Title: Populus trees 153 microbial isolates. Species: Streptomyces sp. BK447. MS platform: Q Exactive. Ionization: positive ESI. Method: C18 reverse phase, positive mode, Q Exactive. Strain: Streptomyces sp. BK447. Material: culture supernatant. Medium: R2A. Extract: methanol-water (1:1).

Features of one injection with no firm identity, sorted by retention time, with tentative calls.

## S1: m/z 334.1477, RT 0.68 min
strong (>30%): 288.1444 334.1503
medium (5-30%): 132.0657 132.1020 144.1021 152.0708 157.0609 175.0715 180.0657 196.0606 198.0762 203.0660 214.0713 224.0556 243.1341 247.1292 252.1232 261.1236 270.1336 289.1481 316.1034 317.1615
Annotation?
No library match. Formula: undetermined. Low-mass fragments fit 157.0609 C6H9N2O3+, 152.0708 C8H10NO2+, 144.1021 C7H14NO2+, 132.1020 C6H14NO2+, 132.0657 C5H10NO3+.

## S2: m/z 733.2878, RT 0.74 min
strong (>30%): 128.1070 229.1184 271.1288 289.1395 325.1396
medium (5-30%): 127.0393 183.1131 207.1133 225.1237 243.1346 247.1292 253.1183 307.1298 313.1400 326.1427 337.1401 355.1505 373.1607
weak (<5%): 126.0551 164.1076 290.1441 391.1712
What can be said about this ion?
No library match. Candidate ion formulas, none certain: C28H49N2O20+ (score 0.37, explains 96%). Low-mass fragments fit 128.1070 C7H14NO+, 127.0393 C6H7O3+.

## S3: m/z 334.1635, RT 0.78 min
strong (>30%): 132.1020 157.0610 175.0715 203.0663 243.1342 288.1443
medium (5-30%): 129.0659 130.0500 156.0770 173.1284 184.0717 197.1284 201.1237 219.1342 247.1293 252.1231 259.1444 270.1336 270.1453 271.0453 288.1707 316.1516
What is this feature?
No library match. Formula: undetermined. Low-mass fragments fit 173.1284 C8H17N2O2+, 157.0610 C6H9N2O3+, 156.0770 C6H10N3O2+, 132.1020 C6H14NO2+, 130.0500 C5H8NO3+, 129.0659 C5H9N2O2+.

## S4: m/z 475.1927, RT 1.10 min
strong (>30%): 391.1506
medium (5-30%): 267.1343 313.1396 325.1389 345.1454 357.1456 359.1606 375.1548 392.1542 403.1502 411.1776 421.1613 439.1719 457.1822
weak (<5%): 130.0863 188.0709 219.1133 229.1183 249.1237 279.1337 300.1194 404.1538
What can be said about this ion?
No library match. Candidate ion formulas, none certain: C20H31N2O11+ (score 0.76, explains 93%). Under C20H31N2O11+: fragments: 457.1822 C20H29N2O10+, 439.1719 C20H27N2O9+, 421.1613 C20H25N2O8+, 411.1776 C19H27N2O8+, 403.1502 C20H23N2O7+, 391.1506 C19H23N2O7+, 375.1548 C19H23N2O6+, 359.1606 C19H23N2O5+, 357.1456 C19H21N2O5+, 345.1454 C18H21N2O5+, 325.1389 C15H21N2O6+, 313.1396 C14H21N2O6+, 267.1343 C13H19N2O4+, 219.1133 C12H15N2O2+, 188.0709 C11H10NO2+. Precursor loses H2O to 457.1822, 2 H2O to 439.1719, 3 H2O to 421.1613, C6H10O5 to 313.1396.

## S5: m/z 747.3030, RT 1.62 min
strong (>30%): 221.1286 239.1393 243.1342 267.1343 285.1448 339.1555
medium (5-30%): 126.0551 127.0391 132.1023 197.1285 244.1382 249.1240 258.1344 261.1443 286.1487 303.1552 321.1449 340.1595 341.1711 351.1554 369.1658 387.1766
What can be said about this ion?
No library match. Candidate ion formulas, none certain: C29H51N2O20+ (score 0.52, explains 91%). Under C29H51N2O20+: fragments: 387.1766 C17H27N2O8+, 369.1658 C17H25N2O7+, 351.1554 C17H23N2O6+, 341.1711 C16H25N2O6+, 339.1555 C16H23N2O6+, 321.1449 C16H21N2O5+, 303.1552 C13H23N2O6+, 285.1448 C13H21N2O5+, 267.1343 C13H19N2O4+, 261.1443 C11H21N2O5+, 258.1344 C12H20NO5+, 249.1240 C13H17N2O3+, 243.1342 C11H19N2O4+, 239.1393 C12H19N2O3+, 221.1286 C12H17N2O2+, 197.1285 C10H17N2O2+, 132.1023 C6H14NO2+, 127.0391 C6H7O3+, 126.0551 C6H8NO2+.

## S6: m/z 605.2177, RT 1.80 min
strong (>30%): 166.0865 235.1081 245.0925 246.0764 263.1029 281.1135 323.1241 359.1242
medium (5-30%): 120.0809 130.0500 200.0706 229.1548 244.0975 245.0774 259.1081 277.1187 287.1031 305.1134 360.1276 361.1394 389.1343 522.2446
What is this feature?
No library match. Formula: undetermined. Precursor loses C12H20O10 to 281.1135. Low-mass fragments fit 166.0865 C9H12NO2+, 130.0500 C5H8NO3+.

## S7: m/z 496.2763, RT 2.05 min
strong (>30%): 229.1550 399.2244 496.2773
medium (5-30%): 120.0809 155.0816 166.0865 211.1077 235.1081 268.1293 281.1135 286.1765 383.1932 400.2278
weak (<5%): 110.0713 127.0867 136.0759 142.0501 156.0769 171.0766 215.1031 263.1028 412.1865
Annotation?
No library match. Candidate ion formulas, none certain: C23H38N5O7+ (score 0.69, explains 92%). Top candidate: [M+H]+ of C23H37N5O7. Under C23H38N5O7+: main product ions: 399.2244 C18H31N4O6+, 383.1932 C17H27N4O6+, 286.1765 C13H24N3O4+, 281.1135 C13H17N2O5+, 268.1293 C12H18N3O4+, 263.1028 C13H15N2O4+, 235.1081 C12H15N2O3+, 229.1550 C11H21N2O3+, 215.1031 C9H15N2O4+, 211.1077 C10H15N2O3+, 171.0766 C7H11N2O3+, 166.0865 C9H12NO2+, 156.0769 C6H10N3O2+, 155.0816 C7H11N2O2+, 142.0501 C6H8NO3+, 136.0759 C8H10NO+, 127.0867 C6H11N2O+, 110.0713 C5H8N3+.

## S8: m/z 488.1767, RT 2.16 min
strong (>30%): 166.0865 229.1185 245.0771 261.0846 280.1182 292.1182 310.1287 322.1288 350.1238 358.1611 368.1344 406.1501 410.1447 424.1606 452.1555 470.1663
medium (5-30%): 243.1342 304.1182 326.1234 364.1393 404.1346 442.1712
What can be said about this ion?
Ion formula probably C21H30NO12+.
Peak formulas, by exact mass: 166.0865 C9H12NO2+; 261.0846 C10H15NO7+•; 280.1182 C14H18NO5+; 292.1182 C15H18NO5+; 304.1182 C16H18NO5+; 310.1287 C15H20NO6+; 322.1288 C16H20NO6+; 326.1234 C15H20NO7+; 350.1238 C17H20NO7+; 364.1393 C18H22NO7+; 368.1344 C17H22NO8+; 404.1346 C20H22NO8+ loss of CH8O4; 406.1501 C20H24NO8+ loss of CH6O4; 410.1447 C19H24NO9+ loss of C2H6O3; 424.1606 C20H26NO9+ loss of CH2O2 + H2O; 442.1712 C20H28NO10+ loss of CH2O2; 452.1555 C21H26NO10+ loss of 2 H2O; 470.1663 C21H28NO11+ loss of H2O

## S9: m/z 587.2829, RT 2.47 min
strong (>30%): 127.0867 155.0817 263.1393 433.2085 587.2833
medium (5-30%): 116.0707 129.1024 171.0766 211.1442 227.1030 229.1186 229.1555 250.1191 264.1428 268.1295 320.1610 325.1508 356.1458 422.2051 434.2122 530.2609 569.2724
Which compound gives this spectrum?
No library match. Formula: undetermined. Precursor loses H2O to 569.2724. Low-mass fragments fit 171.0766 C7H11N2O3+, 155.0817 C7H11N2O2+, 129.1024 C6H13N2O+, 127.0867 C6H11N2O+, 116.0707 C5H10NO2+.

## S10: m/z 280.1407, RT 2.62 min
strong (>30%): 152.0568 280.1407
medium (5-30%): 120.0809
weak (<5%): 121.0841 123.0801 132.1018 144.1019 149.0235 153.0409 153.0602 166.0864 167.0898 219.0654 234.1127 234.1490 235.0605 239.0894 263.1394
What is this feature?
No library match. Formula: undetermined.

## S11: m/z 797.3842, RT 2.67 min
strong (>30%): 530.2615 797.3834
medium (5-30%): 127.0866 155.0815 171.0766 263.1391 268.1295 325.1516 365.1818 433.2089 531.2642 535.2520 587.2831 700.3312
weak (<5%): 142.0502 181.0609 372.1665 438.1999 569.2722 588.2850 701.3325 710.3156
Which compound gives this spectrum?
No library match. Formula: undetermined. Low-mass fragments fit 171.0766 C7H11N2O3+, 155.0815 C7H11N2O2+, 142.0502 C6H8NO3+, 127.0866 C6H11N2O+.

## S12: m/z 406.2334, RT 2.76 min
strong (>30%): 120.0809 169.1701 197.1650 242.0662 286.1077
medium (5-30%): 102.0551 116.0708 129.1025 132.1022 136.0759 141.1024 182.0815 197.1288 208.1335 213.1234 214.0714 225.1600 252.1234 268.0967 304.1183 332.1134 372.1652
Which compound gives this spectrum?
Ion C21H32N3O5+, likely [M+H]+ of C21H31N3O5; structure open.
Peak formulas, by exact mass: 102.0551 C4H8NO2+; 116.0708 C5H10NO2+; 129.1025 C6H13N2O+; 132.1022 C6H14NO2+; 136.0759 C8H10NO+; 141.1024 C7H13N2O+; 169.1701 C10H21N2+; 182.0815 C9H12NO3+; 197.1288 C10H17N2O2+; 197.1650 C11H21N2O+; 208.1335 C12H18NO2+; 213.1234 C10H17N2O3+; 214.0714 C9H12NO5+; 225.1600 C12H21N2O2+; 252.1234 C13H18NO4+; 304.1183 C16H18NO5+

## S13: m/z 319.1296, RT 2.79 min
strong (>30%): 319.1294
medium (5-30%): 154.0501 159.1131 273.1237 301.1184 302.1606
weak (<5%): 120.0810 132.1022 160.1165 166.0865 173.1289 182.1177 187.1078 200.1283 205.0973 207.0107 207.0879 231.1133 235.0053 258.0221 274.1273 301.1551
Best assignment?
Ion formula probably C16H19N2O5+. May be an in-source fragment.
Peak formulas, by exact mass: 132.1022 C6H14NO2+; 154.0501 C7H8NO3+; 166.0865 C9H12NO2+; 182.1177 C10H16NO2+; 187.1078 C8H15N2O3+; 205.0973 C11H13N2O2+; 231.1133 C13H15N2O2+ loss of C3H4O3; 273.1237 C15H17N2O3+ loss of CH2O2; 301.1184 C16H17N2O4+ loss of H2O; 319.1294 C16H19N2O5+ precursor

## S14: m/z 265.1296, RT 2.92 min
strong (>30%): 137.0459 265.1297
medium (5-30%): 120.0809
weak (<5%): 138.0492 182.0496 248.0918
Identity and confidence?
Ion formula probably C12H17N4O3+.
Ranked candidates for C12H16N4O3 [M+H]+: 9-[3-ethyl-5-(hydroxymethyl)oxolan-2-yl]-1H-purin-6-one, CCC1CC(CO)OC1n1cnc2c(=O)[nH]cnc21 (12%); something else (88%)
Peak formulas, by exact mass: 137.0459 C5H5N4O+; 265.1297 C12H17N4O3+ precursor

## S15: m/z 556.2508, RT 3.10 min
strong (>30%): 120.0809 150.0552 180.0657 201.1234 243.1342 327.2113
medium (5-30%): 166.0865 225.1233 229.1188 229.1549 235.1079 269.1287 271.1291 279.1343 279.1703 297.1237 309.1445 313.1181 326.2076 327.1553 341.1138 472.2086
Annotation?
Ion C25H38N3O11+, likely [M+H]+ of C25H37N3O11; structure open. A better scan would help confirm this.
Peak formulas, by exact mass: 150.0552 C8H8NO2+; 166.0865 C9H12NO2+; 180.0657 C9H10NO3+; 201.1234 C9H17N2O3+; 225.1233 C11H17N2O3+; 229.1188 C10H17N2O4+; 229.1549 C11H21N2O3+; 235.1079 C12H15N2O3+; 243.1342 C11H19N2O4+; 269.1287 C16H17N2O2+; 271.1291 C12H19N2O5+; 279.1343 C14H19N2O4+; 279.1703 C15H23N2O3+; 297.1237 C17H17N2O3+; 309.1445 C15H21N2O5+; 326.2076 C16H28N3O4+; 327.1553 C15H23N2O6+; 472.2086 C24H30N3O7+ loss of CH8O4

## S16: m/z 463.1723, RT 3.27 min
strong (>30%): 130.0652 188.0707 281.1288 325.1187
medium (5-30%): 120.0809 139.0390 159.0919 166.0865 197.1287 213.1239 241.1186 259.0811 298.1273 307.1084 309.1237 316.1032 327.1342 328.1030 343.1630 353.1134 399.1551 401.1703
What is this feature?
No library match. Candidate ion formulas, none certain: C22H27N2O9+ (score 0.08, explains 92%). Low-mass fragments fit 166.0865 C9H12NO2+, 159.0919 C10H11N2+, 139.0390 C7H7O3+, 130.0652 C9H8N+.

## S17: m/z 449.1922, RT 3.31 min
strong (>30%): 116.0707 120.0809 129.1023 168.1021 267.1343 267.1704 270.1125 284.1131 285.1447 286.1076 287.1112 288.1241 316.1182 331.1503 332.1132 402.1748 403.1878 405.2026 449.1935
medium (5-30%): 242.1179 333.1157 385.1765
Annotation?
Ion C22H29N2O8+, likely [M+H]+ of C22H28N2O8; structure open. Likely class: Carboxylic acids and derivatives. A better scan would help confirm this.
Peak formulas, by exact mass: 116.0707 C5H10NO2+; 129.1023 C6H13N2O+; 168.1021 C9H14NO2+; 242.1179 C15H16NO2+; 267.1343 C13H19N2O4+; 267.1704 C14H23N2O3+; 270.1125 C16H16NO3+; 284.1131 C13H18NO6+; 285.1447 C13H21N2O5+; 286.1076 C16H16NO4+; 288.1241 C16H18NO4+; 316.1182 C17H18NO5+; 331.1503 C14H23N2O7+; 332.1132 C17H18NO6+; 385.1765 C21H25N2O5+ loss of CH2O2 + H2O; 403.1878 C21H27N2O6+ loss of CH2O2; 405.2026 C21H29N2O6+ loss of CO2; 449.1935 C22H29N2O8+ precursor

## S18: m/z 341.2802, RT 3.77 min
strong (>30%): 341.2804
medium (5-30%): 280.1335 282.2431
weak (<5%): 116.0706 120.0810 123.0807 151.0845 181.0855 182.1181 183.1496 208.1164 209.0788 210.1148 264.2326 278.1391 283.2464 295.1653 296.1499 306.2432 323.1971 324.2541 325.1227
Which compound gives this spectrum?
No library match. Formula: undetermined. Precursor loses NH3 to 324.2541. Low-mass fragments fit 123.0807 C8H11O+, 116.0706 C5H10NO2+.

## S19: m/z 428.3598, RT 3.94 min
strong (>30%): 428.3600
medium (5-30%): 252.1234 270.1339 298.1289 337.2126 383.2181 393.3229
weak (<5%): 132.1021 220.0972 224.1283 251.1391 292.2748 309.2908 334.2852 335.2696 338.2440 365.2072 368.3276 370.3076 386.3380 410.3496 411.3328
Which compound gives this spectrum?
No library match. Formula: undetermined. Precursor loses NH3 to 411.3328, H2O to 410.3496, H2O + NH3 to 393.3229. Low-mass fragments fit 132.1021 C6H14NO2+.

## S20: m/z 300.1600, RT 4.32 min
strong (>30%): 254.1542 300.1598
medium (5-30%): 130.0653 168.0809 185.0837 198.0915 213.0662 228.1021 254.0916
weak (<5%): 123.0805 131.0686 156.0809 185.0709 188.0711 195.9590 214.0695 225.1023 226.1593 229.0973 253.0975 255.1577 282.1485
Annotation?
Ion formula probably C18H22NO3+.
Peak formulas, by exact mass: 123.0805 C8H11O+; 130.0653 C9H8N+; 156.0809 C11H10N+; 168.0809 C12H10N+; 185.0837 C12H11NO+•; 188.0711 C11H10NO2+; 198.0915 C13H12NO+; 226.1593 C16H20N+ loss of C2H2O3; 228.1021 C14H14NO2+ loss of C4H8O; 254.1542 C17H20NO+ loss of CH2O2; 282.1485 C18H20NO2+ loss of H2O; 300.1598 C18H22NO3+ precursor

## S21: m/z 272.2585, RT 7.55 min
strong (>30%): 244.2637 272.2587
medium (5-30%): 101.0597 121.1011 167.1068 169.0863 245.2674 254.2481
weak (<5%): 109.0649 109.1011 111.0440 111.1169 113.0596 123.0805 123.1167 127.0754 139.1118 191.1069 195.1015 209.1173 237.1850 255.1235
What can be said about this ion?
Ion C16H34NO2+, likely [M+H]+ of C16H33NO2; structure open.
Peak formulas, by exact mass: 101.0597 C5H9O2+; 109.0649 C7H9O+; 109.1011 C8H13+; 113.0596 C6H9O2+; 121.1011 C9H13+; 123.0805 C8H11O+; 123.1167 C9H15+; 127.0754 C7H11O2+; 139.1118 C9H15O+; 244.2637 C15H34NO+ loss of CO; 254.2481 C16H32NO+ loss of H2O; 272.2587 C16H34NO2+ precursor
